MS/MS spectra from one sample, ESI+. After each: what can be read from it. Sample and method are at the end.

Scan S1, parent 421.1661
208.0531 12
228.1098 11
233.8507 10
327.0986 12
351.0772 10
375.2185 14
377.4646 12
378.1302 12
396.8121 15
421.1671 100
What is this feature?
Ion formula probably C26H21N4O2+. Another ion of the same compound would help confirm this. Elutes at 2.2 min.

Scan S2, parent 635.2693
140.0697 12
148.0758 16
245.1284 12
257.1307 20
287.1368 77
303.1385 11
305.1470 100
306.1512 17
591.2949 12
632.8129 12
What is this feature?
Ion C33H39N4O9+, likely [M+H]+ of C33H38N4O9; structure open. This scan alone may not settle the call. Elutes at 3.4 min.

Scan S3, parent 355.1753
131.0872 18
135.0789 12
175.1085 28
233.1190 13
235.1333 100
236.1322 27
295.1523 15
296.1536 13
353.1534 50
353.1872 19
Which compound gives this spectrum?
Fragment formulas: 295.1523 C16H23O5+, 235.1333 C14H19O3+. Ion formula probably C18H27O7+. Elutes at 4.3 min.

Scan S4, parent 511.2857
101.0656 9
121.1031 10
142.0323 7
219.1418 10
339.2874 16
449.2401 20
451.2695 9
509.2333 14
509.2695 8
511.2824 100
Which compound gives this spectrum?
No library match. Formula: undetermined. Elutes at 5.6 min.

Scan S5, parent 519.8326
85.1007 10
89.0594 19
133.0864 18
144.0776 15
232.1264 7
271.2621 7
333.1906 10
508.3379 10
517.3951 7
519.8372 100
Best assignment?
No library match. Formula: undetermined. Fragments with one fitting formula: 133.0864 C6H13O3+, 89.0594 C4H9O2+, 85.1007 C6H13+. Often a marker: 133.0864 (polyethylene glycol unit), 89.0594 (polyethylene glycol unit); isomers are possible. Elutes at 6.7 min.

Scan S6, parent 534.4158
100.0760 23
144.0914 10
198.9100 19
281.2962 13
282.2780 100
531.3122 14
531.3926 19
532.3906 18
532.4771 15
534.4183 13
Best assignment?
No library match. Formula: undetermined. Fragments with one fitting formula: 100.0760 C5H10NO+. Elutes at 9.3 min.

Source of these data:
Sample origin: Homo sapiens
Acquired on: maXis
Study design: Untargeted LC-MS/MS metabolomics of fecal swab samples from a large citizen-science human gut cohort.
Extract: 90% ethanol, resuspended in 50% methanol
Material: feces
Clinical group: healthy
Study: AmericanGut3K dataset
Accession: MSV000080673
